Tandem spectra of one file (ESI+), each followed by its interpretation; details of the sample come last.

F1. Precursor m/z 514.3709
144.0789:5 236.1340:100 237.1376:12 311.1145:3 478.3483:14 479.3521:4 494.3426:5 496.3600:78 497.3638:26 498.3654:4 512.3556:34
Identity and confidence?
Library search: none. Formula: undetermined. Neutral losses: H2O to 496.3600, 2 H2O to 478.3483. It comes off at 263 s.

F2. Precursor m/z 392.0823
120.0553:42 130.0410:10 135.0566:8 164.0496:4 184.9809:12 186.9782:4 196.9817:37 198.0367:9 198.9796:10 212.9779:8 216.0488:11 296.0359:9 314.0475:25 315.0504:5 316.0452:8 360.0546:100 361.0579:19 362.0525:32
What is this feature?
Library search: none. Formula: undetermined. Neutral losses: CH4O to 360.0546, C6H8O6 to 216.0488. By mass alone: 120.0553 C6H6N3+. It comes off at 264 s.

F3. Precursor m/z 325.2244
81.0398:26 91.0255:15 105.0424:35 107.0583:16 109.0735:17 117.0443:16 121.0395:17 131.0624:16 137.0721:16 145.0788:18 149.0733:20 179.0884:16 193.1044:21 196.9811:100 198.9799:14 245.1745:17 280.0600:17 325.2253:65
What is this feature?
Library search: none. Formula: undetermined. By mass alone: 117.0443 C7H5N2+. It comes off at 266 s.

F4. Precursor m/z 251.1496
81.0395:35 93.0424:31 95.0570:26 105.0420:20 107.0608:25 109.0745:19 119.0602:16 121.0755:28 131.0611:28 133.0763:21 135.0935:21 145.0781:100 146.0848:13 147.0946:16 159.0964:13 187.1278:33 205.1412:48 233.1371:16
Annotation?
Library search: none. Formula: undetermined. By mass alone: 121.0755 C7H9N2+, 119.0602 C7H7N2+, 107.0608 C6H7N2+. It comes off at 266 s.

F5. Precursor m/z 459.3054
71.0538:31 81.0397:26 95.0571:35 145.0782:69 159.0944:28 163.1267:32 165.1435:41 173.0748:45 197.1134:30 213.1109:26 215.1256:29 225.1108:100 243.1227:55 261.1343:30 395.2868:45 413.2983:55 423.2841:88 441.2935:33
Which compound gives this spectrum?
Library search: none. Formula: undetermined. Neutral losses: H2O to 441.2935, 2 H2O to 423.2841, CH2O2 to 413.2983, CH2O2 + H2O to 395.2868. It comes off at 267 s.

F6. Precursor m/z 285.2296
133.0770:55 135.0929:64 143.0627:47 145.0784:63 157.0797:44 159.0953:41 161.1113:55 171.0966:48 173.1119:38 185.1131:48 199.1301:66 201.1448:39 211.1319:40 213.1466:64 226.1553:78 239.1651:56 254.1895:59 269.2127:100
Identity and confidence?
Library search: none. Formula: undetermined. Neutral losses: C3H9N to 226.1553. It comes off at 267 s.

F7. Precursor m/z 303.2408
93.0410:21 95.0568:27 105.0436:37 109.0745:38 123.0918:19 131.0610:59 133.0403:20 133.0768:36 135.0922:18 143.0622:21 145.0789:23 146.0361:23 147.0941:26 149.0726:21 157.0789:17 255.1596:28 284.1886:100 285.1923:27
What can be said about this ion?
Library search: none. Formula: undetermined. By mass alone: 123.0918 C7H11N2+. It comes off at 268 s.

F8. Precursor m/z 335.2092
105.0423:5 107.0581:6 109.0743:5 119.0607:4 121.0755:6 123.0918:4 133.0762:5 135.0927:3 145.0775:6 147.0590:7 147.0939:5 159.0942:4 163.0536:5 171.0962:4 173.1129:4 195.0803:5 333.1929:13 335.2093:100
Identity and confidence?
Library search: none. Formula: undetermined. By mass alone: 123.0918 C7H11N2+, 121.0755 C7H9N2+, 119.0607 C7H7N2+. It comes off at 269 s.

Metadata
Species: Cortinarius cacaocolor
Instrument: impact HD
Run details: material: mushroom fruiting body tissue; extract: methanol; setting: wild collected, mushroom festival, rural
Project: Mount Pisgah Mushrooms 2019 Samples
